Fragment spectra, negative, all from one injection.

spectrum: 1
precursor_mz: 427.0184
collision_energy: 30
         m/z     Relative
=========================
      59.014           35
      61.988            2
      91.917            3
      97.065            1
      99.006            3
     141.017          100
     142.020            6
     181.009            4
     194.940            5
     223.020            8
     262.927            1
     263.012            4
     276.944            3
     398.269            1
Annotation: Reads as salt cluster ion (C10H16O11Na5-). (p = 0.88). Eluted at 1.9 min.

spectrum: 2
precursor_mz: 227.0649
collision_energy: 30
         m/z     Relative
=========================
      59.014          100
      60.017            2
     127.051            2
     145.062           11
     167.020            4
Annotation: Small ions: 145.062 C5H9N2O3-, 59.014 C2H3O2-. The spectrum may be mixed. Eluted at 1.2 min.

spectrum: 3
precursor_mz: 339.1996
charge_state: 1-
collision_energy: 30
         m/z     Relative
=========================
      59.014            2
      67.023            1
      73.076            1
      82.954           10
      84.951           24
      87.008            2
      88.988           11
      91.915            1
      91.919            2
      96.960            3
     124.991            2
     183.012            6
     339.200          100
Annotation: Small ions: 87.008 C3H3O3-, 59.014 C2H3O2-. Eluted at 0.1 min.

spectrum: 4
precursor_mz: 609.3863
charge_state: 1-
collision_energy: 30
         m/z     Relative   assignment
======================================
      57.034            1
      59.014          100    C2H3O2-
      60.017            2
      61.988           25
      73.030            1
      82.954            1
      92.928            2
      97.066            2
     116.973            1
     124.992            2
     141.017            3
     549.365           16 C28H53O10-
     550.367            9
     551.368            2
Annotation: Ion formula probably C30H57O12-. (p = 0.64). Eluted at 11.0 min.

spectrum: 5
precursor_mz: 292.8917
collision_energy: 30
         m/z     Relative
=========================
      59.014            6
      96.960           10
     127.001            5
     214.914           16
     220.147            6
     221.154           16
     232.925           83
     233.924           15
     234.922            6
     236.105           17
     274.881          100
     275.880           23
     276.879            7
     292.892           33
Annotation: Likely inorganic or metal-containing ion. (p = 0.80). Eluted at 10.4 min.

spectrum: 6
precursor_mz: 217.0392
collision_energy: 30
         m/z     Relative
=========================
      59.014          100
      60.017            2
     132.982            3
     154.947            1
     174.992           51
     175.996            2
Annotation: Neutral losses: C3H6 to 174.992. Small ions: 59.014 C2H3O2-. The spectrum may be mixed. Eluted at 7.6 min.

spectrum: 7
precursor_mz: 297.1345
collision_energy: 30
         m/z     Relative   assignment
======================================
      59.014          100    C2H3O2-
      61.988            9
      71.014           20    C3H3O2-
      73.029           12    C3H5O2-
      85.030           11    C4H5O2-
     101.024           33    C4H5O3-
     113.025            4    C5H5O3-
     154.947           10
     163.061           47   C6H11O5-
     174.992           11
     183.013            5
     215.005            7
     217.003           52
     239.061            5
Annotation: Likely formula C15H22O6 ([M-H]-, ion C15H21O6-). (p = 0.86). Eluted at 1.0 min.
Possible structures for C15H22O6 [M-H]- (probability): 0.07 Phenethyl 4'-O-methylglucoside, COC1C(CO)OC(OCCc2ccccc2)C(O)C1O; 0.06 Cc1ccc(C2OC(CO)C(O)C(C(O)CO)O2)cc1C; 0.04 2-[2-(4-methoxyphenyl)ethoxy]-6-methyloxane-3,4,5-triol, COc1ccc(CCOC2OC(C)C(O)C(O)C2O)cc1; 0.83 none of these

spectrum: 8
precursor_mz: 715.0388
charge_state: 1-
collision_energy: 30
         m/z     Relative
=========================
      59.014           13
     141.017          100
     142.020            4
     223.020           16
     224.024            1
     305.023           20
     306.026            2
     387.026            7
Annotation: Reads as salt cluster ion (C18H27O18Na8-). (p = 0.56). Eluted at 1.9 min.

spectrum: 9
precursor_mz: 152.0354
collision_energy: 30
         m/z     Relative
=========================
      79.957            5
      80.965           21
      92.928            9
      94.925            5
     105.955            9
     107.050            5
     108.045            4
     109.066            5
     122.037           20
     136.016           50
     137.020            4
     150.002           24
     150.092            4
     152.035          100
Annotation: Likely formula C7H7NO3 ([M-H]-, ion C7H6NO3-). Eluted at 0.3 min.

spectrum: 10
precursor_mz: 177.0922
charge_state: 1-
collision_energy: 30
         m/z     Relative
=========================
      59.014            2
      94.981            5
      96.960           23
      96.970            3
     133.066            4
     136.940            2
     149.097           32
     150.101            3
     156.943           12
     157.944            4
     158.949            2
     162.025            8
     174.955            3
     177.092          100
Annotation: Likely formula C11H14O2 ([M-H]-, ion C11H13O2-). Eluted at 7.5 min.

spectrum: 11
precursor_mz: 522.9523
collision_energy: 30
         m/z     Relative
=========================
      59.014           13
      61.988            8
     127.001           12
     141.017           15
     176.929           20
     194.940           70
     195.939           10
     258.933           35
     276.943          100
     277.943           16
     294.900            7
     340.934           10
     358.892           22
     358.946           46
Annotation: Likely inorganic or metal-containing ion. (p = 0.80). Eluted at 1.9 min.

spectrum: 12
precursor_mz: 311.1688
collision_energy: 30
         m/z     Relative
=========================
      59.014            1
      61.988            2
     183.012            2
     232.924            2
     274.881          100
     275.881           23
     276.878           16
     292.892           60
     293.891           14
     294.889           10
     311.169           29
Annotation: Likely formula C17H28O3S ([M-H]-, ion C17H27O3S-). Much of the strong signal is not assigned to this ion. The spectrum may be mixed. Eluted at 3.0 min.

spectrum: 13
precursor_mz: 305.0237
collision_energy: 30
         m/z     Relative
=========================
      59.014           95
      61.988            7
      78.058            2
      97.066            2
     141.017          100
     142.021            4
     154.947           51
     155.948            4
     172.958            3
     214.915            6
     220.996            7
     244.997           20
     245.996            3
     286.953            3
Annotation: Reads as salt cluster ion (C8H12O8Na3-). (p = 0.97). Eluted at 6.0 min.

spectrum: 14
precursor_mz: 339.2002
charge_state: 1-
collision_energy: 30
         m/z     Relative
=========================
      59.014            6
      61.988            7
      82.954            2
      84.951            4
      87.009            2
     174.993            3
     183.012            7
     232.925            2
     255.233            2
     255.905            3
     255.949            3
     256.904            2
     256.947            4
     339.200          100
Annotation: Small ions: 87.009 C3H3O3-, 59.014 C2H3O2-. Eluted at 6.8 min.

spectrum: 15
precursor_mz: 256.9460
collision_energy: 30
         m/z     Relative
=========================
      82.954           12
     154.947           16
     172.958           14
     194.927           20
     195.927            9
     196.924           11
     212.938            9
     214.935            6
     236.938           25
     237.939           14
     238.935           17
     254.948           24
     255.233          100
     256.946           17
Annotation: Likely inorganic or metal-containing ion. (p = 0.80) The spectrum may be mixed. Eluted at 3.4 min.

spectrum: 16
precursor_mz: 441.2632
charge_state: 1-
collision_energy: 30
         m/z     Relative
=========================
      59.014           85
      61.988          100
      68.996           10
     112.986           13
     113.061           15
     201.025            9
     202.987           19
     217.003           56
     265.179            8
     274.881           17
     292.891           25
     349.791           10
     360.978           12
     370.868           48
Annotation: Small ions: 113.061 C6H9O2-, 59.014 C2H3O2-. Eluted at 7.8 min.

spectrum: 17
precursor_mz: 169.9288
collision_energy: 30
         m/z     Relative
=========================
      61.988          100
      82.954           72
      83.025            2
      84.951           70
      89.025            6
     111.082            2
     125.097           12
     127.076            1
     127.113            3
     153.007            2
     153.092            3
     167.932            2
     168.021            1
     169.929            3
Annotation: Unassigned. Eluted at 2.0 min.

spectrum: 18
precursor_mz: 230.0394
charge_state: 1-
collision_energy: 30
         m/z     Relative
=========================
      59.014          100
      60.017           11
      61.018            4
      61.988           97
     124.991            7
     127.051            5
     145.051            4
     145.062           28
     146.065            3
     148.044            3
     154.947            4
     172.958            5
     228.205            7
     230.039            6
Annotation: Not annotated. Eluted at 1.2 min.

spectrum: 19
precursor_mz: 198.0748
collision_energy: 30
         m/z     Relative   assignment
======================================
      59.014          100    C2H3O2-
      60.017            4
      61.988            8
      94.981            3
     103.977           11
     112.986            6  C2H2NaO4-
     114.056            8   C5H8NO2-
     115.077            2
     116.072           48  C5H10NO2-
     116.972            2
     117.075            3
     130.087            3
     154.947            2
     155.108            4
Annotation: Likely formula C6H13NO2 ([M-H+HCOONa]-, ion C7H13NNaO4-). Class: Carboxylic acids and derivatives. This ion alone may not settle the call. (p = 0.81). Eluted at 1.2 min.

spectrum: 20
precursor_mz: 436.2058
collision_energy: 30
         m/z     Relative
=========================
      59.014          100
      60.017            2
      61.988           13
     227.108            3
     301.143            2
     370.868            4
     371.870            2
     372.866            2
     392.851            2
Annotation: Ion formula probably C23H31O8-. What was isolated is the M+1 isotope of that ion. (p = 0.89). Eluted at 1.1 min.

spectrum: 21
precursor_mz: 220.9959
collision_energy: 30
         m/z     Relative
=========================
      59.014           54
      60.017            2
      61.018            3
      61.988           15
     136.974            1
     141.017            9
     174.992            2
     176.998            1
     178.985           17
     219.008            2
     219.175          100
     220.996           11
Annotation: Neutral losses: C2H2O to 178.985. Small ions: 59.014 C2H3O2-. Eluted at 9.8 min.

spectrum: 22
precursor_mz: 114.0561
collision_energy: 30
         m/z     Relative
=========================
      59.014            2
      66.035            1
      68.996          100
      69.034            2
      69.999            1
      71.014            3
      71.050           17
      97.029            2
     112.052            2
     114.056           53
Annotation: Likely formula C5H9NO2 ([M-H]-, ion C5H8NO2-). Much of the strong signal is not assigned to this ion. Eluted at 1.2 min.

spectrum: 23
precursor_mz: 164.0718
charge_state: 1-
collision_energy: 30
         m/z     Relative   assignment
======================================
      61.988            9
      72.009           33   C2H2NO2-
      78.919            6
      80.917            5
      82.954           11
      91.055            3
     121.030           10    C7H5O2-
     121.066            2
     135.045            4
     147.045          100    C9H7O2-
     148.049           14
     149.010           20
     162.020            6
     164.072           74 C9H10NO2- precursor
Annotation: [M-H]- of C9H11NO2, probably Phenylalanine, NC(Cc1ccccc1)C(=O)O. Class: Carboxylic acids and derivatives. (p = 0.88). Eluted at 1.1 min.
Possible structures for C9H11NO2 [M-H]- (probability): 0.88 Phenylalanine, NC(Cc1ccccc1)C(=O)O; 0.12 none of these

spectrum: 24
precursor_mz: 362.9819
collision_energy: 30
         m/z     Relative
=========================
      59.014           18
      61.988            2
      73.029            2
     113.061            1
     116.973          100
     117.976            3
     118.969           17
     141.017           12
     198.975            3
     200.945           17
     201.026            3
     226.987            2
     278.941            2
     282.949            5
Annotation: Likely inorganic or metal-containing ion. (p = 0.80). Eluted at 1.9 min.

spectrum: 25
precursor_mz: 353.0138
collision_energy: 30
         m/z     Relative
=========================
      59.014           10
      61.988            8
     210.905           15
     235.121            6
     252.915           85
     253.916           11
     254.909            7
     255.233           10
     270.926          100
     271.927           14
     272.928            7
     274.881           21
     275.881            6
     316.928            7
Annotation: Likely inorganic or metal-containing ion. (p = 0.80) The spectrum may be mixed. Eluted at 10.2 min.

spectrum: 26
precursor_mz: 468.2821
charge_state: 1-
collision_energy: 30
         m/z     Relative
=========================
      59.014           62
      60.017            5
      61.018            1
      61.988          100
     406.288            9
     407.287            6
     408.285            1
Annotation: Formula candidates: C21H42NO10- 0.66. Small ions: 59.014 C2H3O2-. Eluted at 10.4 min.

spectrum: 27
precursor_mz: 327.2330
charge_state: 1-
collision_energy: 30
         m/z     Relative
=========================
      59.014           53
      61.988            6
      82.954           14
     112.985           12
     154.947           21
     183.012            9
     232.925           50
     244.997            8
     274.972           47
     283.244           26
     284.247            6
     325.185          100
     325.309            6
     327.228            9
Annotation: Ion formula probably C22H31O2-. Much of the strong signal is not assigned to this ion. Eluted at 2.3 min.

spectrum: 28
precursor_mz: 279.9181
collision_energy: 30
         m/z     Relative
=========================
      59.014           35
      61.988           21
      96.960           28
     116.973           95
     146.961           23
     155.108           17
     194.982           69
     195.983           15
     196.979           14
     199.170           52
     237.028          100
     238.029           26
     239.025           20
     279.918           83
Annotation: The ion is C2F6NO4S2-. Much of the strong signal is not assigned to this ion. Eluted at 11.7 min.

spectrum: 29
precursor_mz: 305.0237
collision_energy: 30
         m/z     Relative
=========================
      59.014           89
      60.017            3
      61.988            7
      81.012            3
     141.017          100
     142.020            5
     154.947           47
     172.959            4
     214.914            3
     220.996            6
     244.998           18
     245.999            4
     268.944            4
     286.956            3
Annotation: Reads as salt cluster ion (C8H12O8Na3-). (p = 0.97). Eluted at 5.4 min.

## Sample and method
Organism: Homo sapiens
Mass spectrometer: Thermo Q Exactive Orbitrap
Study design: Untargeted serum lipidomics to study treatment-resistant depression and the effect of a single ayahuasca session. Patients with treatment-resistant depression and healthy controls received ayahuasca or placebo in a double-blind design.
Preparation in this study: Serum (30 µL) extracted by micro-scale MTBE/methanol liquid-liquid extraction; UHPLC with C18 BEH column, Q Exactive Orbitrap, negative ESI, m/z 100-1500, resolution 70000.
Treatment: ayahuasca
Clinical group: healthy control
Material: blood serum
Run details: chromatography: Reversed phase; ACQUITY UPLC BEH C18 (50 x 2.1 mm, 1.7 µm)
Project: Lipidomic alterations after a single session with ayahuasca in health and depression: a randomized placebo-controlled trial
